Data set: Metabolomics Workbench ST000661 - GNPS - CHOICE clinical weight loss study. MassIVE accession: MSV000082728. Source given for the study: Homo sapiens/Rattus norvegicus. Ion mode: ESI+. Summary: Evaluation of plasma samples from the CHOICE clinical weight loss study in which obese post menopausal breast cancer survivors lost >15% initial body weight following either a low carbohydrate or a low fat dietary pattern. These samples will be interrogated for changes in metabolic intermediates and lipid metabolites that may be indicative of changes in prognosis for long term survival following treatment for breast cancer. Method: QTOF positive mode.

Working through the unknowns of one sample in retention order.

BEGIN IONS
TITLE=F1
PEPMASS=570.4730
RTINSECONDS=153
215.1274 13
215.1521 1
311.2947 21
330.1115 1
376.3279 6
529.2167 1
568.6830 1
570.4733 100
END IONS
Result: Candidate ion formulas, none certain: C33H64NO6+ (score 0.49, explains 62%).

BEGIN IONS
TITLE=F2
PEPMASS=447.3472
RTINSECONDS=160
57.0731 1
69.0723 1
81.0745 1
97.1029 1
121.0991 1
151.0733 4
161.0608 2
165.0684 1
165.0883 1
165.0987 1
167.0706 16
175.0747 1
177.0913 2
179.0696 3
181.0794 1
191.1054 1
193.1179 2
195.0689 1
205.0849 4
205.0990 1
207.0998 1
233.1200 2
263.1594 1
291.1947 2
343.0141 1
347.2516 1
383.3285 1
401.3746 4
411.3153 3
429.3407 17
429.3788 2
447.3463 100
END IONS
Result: Tentative composition C28H47O4+.

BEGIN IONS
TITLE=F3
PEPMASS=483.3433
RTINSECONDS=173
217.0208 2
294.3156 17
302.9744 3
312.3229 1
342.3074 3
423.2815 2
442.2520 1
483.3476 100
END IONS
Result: The ion is C29H48NaO4+. Another ion of the same compound would help confirm this.

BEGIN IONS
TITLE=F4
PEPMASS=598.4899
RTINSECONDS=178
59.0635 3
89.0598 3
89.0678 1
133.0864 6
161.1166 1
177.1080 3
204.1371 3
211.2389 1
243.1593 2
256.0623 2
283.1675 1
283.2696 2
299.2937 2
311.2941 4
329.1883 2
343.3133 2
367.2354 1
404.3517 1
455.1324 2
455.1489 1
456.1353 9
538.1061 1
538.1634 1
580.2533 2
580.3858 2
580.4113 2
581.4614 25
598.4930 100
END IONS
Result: By mass alone: 133.0864 C6H13O3+, 89.0598 C4H9O2+. Commonly read as 133.0864 (polyethylene glycol unit), though other structures fit.

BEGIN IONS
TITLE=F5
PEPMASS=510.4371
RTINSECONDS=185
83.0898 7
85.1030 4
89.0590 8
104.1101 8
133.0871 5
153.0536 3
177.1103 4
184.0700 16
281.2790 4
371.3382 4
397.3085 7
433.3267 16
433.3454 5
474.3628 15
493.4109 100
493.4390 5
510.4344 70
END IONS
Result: Neutral losses: NH3 to 493.4109. By mass alone: 89.0590 C4H9O2+.

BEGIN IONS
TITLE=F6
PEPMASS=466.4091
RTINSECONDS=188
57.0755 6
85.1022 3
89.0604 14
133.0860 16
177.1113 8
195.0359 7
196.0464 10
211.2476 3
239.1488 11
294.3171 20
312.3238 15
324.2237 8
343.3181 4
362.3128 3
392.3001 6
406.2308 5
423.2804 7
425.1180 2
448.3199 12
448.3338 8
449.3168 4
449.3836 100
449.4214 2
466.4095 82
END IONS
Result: Likely formula C25H52O6 ([M+NH4]+, ion C25H56NO6+). A better scan would help confirm this. Confidence 0.72.
Structure candidates for C25H52O6 [M+NH4]+, most likely first: CCCCCCCCCCCCCCCOCCOCCOCCOCCOCCO 0.40 | other 0.60
Peaks: 466.4095 C25H56NO6+ precursor | 449.3836 C25H53O6+ loss of NH3 | 239.1488 C10H23O6+

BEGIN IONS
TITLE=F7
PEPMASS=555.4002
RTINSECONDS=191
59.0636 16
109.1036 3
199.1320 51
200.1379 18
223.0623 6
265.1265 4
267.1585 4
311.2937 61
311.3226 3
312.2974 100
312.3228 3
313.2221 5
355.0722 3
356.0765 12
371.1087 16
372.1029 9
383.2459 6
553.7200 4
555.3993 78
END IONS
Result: Tentative composition C30H55N2O7+. Another ion of the same compound would help confirm this.

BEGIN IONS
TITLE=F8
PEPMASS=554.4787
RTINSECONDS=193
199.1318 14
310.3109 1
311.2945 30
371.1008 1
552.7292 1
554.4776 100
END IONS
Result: Tentative composition C33H64NO5+. Confidence 0.58.
Peaks: 554.4776 C33H64NO5+ precursor | 311.2945 C20H39O2+
